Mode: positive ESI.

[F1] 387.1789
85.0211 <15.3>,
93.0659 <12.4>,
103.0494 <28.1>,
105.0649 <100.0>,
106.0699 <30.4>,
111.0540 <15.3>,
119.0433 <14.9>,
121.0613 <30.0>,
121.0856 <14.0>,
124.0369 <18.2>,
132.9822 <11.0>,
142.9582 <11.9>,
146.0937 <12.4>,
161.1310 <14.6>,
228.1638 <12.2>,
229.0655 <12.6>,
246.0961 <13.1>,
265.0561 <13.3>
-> Tentative composition C22H27O6+. A better scan would help confirm this. Much of the strong signal is not assigned to this ion. Retention 5.6 min.

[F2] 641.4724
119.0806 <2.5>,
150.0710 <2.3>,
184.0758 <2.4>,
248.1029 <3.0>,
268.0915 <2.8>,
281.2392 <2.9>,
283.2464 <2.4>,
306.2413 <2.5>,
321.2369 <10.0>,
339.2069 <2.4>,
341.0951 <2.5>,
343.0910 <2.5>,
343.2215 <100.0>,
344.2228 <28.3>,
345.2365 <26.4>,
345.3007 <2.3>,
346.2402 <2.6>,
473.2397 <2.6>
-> No annotation. Retention 7.8 min.

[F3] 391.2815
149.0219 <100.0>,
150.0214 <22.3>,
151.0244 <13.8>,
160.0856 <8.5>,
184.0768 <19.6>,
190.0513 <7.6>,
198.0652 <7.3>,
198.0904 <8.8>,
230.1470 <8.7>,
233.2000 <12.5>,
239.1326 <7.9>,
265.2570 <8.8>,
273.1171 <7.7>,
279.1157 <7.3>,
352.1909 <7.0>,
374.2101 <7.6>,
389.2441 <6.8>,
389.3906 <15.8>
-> Tentatively Dioctyl Phthalate, CCCCCCCCOC(=O)c1ccccc1C(=O)OCCCCCCCC or a related isomer (C24H38O4, [M+H]+). Retention 9.8 min.
Peaks:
  149.0219 C8H5O3+

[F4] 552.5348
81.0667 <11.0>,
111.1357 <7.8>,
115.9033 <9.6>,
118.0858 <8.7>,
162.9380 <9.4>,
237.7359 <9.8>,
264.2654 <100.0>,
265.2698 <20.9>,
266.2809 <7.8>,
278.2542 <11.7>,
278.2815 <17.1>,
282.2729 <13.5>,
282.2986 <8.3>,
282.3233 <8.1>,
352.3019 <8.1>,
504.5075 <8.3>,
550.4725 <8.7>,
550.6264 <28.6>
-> C35H70NO3+; most likely C35H69NO3 as [M+H]+. No structure assigned. Class: Sphingolipids. Retention 9.9 min.
Peaks:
  118.0858 C5H12NO2+
  264.2654 C18H34N+
  278.2815 C19H36N+

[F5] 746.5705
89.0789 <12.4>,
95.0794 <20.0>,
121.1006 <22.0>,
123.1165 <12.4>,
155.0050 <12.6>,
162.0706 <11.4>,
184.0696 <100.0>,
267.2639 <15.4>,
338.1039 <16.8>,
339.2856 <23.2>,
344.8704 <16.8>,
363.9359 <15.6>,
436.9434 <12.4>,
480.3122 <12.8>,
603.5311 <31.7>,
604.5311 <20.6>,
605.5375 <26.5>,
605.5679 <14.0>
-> Tentative composition C41H81NO8P+. Retention 13.4 min.

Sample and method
Species named by the depositors: Homo sapiens
MS platform: maXis
Preparation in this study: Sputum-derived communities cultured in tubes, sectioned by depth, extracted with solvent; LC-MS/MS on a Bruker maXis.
Material: sputum culture section
Data set: 3D WinCF Tubes
Accession: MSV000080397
